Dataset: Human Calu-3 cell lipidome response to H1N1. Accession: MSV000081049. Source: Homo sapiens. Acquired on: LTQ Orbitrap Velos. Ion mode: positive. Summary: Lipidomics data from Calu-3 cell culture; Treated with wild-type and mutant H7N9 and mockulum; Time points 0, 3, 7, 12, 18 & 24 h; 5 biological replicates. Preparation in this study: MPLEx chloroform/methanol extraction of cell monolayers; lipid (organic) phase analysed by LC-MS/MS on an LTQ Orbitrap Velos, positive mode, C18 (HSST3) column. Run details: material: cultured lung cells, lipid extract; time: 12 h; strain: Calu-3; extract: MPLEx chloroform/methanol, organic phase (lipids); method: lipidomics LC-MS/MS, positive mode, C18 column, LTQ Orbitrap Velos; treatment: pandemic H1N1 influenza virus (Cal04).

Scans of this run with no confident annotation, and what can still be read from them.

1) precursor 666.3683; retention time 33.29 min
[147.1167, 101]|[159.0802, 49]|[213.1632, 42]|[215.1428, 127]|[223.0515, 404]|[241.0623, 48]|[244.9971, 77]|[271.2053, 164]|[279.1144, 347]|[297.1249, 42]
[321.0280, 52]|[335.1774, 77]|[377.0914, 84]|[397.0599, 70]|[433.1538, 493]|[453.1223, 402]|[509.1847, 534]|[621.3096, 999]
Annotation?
Neutral losses: C2H7N to 621.3096. Low-mass fragments fit 147.1167 C11H15+. No formula scored well. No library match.

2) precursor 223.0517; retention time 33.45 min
[128.0621, 14] C10H8+•|[129.0100, 31] C6H6ClO+ (C6H6O lost)|[131.0493, 8] C9H7O+ (C3H5ClO lost)|[131.0855, 23] C10H11+ (C2HClO2 lost)|[141.0102, 21] C7H6ClO+ (C5H6O lost)|[141.0698, 119] C11H9+ (CH3ClO2 lost)|[142.0776, 27] C11H10+•|[143.0855, 48] C11H11+ (CHClO2 lost)|[144.0569, 6]|[147.0205, 86] C6H8ClO2+ (C6H4 lost)
[153.0100, 6] C8H6ClO+ (C4H6O lost)|[157.0647, 10] C11H9O+ (CH3ClO lost)|[159.0803, 130] C11H11O+ (CHClO lost)|[169.0048, 9] C8H6ClO2+ (C4H6 lost)|[169.0758, 9]|[177.0462, 7] C11H10Cl+ (CH2O2 lost)|[183.0204, 13] C9H8ClO2+ (C3H4 lost)|[187.0306, 42] C12H8Cl+ (2 H2O lost)|[195.0208, 6] C10H8ClO2+ (C2H4 lost)|[195.0567, 26] C11H12ClO+ (CO lost)
[205.0410, 112] C12H10ClO+ (H2O lost)|[223.0515, 999] precursor
What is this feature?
Tentative composition C12H12ClO2+. The call may need more than this one scan.

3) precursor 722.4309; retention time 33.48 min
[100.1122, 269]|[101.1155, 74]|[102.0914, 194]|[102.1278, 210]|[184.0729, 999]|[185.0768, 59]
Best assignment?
Low-mass fragments fit 102.1278 C6H16N+, 100.1122 C6H14N+. No formula scored well. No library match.

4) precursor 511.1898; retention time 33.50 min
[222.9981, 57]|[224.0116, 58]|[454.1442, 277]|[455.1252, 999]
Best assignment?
Neutral losses: C4H8 to 455.1252. Candidate ion formulas, none certain: C27H31N2O6S+ (95% of fragment height). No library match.

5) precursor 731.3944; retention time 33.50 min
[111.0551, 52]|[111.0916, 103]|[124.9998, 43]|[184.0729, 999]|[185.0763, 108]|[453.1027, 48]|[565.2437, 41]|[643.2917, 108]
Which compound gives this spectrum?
Low-mass fragments fit 111.0916 C6H11N2+, 111.0551 C5H7N2O+. No formula scored well. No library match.

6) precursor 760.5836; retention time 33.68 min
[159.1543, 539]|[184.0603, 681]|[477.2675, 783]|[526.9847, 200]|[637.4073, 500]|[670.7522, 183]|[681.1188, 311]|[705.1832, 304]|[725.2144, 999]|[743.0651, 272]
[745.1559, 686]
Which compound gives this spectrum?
Tentative composition C42H83NO8P+. Some main peaks are unassigned, so the spectrum may be mixed.

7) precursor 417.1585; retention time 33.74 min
[91.0544, 10] C7H7+|[117.0101, 28]|[133.1007, 8] C10H13+|[147.0204, 47] C5H8O3P+|[147.1167, 111] C11H15+|[159.0204, 9] C6H8O3P+|[159.0801, 13] C11H11O+|[161.1322, 12] C12H17+|[165.0310, 43]|[189.1637, 16] C14H21+
[210.9917, 14] C5H9O5P2+|[215.0840, 10] C10H16O3P+|[215.1428, 34] C15H19O+|[223.0515, 36] C11H12O3P+ (C8H19O3P lost)|[229.0022, 166] C5H11O6P2+ (C14H20 lost)|[271.2047, 9]|[279.1143, 35] C15H20O3P+ (C4H11O3P lost)|[305.0334, 46] C11H15O6P2+ (C8H16 lost)|[361.0960, 104] C15H23O6P2+ (C4H8 lost)|[361.1938, 18]
[417.1589, 999] precursor
What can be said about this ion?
[M+H]+ of C19H30O6P2; a weak lead is CC(C)(C)c1ccc(OP2OCC3(COP(O)OC3)CO2)c(C(C)(C)C)c1 or something close to it.
Possible structures for C19H30O6P2 [M+H]+ (probability): CC(C)(C)c1ccc(OP2OCC3(COP(O)OC3)CO2)c(C(C)(C)C)c1 35% | none of these 65%

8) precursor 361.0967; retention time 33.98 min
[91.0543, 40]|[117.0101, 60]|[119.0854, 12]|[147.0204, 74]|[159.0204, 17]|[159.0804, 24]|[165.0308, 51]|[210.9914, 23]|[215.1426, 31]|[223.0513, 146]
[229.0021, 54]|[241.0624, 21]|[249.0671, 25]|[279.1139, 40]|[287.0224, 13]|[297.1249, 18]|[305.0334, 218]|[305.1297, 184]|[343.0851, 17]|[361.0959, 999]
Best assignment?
Likely calcium adduct ion: CaC17H21O6+.

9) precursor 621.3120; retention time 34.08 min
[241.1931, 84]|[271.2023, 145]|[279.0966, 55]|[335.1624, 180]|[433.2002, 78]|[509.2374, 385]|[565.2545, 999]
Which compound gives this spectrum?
Ion formula C33H51O7P2+; adduct and structure open. A better scan would help confirm this. Some main peaks are unassigned, so the spectrum may be mixed.

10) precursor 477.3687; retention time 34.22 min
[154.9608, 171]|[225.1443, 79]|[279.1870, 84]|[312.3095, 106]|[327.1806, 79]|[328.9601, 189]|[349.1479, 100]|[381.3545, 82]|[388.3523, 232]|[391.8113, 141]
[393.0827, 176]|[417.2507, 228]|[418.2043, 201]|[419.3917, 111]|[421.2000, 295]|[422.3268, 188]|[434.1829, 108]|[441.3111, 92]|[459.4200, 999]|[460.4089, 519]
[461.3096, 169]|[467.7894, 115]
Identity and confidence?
Tentative composition C28H49N2O4+. A better scan would help confirm this. Some main peaks are unassigned, so the spectrum may be mixed.

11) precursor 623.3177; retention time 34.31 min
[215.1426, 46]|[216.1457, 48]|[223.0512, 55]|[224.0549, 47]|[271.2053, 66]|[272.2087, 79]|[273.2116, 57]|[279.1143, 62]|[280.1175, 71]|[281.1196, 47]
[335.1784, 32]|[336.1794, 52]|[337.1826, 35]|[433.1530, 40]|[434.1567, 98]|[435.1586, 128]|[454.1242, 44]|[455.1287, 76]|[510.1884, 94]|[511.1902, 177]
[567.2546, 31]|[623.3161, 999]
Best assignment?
Neutral losses: C4H8 to 567.2546. No formula scored well. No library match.

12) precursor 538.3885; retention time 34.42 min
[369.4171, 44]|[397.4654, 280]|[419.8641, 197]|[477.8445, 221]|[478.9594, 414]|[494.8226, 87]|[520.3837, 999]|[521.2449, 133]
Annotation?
Ion formula C27H57NO7P+; adduct and structure open. A better scan would help confirm this.

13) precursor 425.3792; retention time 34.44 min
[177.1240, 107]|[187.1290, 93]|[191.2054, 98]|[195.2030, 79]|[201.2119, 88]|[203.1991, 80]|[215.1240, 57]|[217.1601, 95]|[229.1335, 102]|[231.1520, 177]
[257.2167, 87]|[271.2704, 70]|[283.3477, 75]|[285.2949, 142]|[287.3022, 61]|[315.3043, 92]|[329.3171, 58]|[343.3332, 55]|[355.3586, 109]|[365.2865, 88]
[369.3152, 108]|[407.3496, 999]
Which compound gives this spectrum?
Tentative composition C30H49O+. A better scan would help confirm this. Some main peaks are unassigned, so the spectrum may be mixed.

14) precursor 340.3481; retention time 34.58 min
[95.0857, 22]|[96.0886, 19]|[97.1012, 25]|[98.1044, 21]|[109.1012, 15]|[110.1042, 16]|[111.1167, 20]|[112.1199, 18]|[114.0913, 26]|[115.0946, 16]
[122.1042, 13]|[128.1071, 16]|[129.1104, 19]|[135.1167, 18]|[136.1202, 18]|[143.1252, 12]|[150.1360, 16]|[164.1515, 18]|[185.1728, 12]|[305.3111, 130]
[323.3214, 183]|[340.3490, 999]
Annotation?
Neutral losses: NH3 to 323.3214, H2O + NH3 to 305.3111. Low-mass fragments fit 135.1167 C10H15+, 128.1071 C7H14NO+, 111.1167 C8H15+, 109.1012 C8H13+, 97.1012 C7H13+, 95.0857 C7H11+. No formula scored well. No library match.

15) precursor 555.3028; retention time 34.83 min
[499.2404, 999] C32H36O3P+ (C4H8 lost)
What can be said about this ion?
Likely formula C36H43O3P ([M+H]+, ion C36H44O3P+). Likely class: Benzene and substituted derivatives. A better scan would help confirm this.

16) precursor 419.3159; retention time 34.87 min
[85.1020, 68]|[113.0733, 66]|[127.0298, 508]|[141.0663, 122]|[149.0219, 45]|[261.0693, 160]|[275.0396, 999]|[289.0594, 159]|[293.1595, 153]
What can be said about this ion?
Tentative composition C26H43O4+. Some main peaks are unassigned, so the spectrum may be mixed.

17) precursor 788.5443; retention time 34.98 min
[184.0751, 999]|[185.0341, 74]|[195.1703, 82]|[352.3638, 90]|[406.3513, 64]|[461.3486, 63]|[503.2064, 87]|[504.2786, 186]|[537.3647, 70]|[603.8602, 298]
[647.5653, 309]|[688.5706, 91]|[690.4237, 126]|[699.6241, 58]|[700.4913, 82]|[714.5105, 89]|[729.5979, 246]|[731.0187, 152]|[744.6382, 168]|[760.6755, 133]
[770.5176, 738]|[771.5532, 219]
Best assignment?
A weak lead: PS 36:2, C42H78NO10P, [M+H]+.

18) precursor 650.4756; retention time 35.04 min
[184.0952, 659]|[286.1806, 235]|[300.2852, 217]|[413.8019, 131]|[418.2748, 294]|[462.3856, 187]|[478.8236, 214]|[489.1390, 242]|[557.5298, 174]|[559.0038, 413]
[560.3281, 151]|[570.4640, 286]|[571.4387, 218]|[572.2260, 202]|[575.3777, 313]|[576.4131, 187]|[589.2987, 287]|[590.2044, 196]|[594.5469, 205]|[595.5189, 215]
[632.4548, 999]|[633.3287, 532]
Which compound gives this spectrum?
Tentative composition C34H69NO8P+.

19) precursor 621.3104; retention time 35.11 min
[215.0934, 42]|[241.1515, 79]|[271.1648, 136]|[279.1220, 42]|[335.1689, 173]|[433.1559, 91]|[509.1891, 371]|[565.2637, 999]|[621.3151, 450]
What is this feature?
Ion formula C33H51O7P2+; adduct and structure open. A better scan would help confirm this.

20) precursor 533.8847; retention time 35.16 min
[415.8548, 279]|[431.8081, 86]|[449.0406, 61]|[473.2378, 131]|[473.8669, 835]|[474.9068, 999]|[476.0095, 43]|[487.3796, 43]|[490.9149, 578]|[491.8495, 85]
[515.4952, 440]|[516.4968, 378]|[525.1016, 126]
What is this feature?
Reads as inorganic or metal-containing ion. A better scan would help confirm this.

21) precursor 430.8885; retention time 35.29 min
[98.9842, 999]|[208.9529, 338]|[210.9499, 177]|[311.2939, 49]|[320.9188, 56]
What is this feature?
Reads as inorganic or metal-containing ion.

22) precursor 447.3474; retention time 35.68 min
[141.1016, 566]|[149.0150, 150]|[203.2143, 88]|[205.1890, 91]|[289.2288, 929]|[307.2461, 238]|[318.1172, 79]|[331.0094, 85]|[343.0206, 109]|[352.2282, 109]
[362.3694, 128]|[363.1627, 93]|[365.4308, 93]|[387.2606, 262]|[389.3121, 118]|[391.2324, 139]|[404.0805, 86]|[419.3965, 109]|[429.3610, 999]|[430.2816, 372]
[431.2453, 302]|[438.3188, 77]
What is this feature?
Tentative composition C28H47O4+. A better scan would help confirm this. Some main peaks are unassigned, so the spectrum may be mixed.
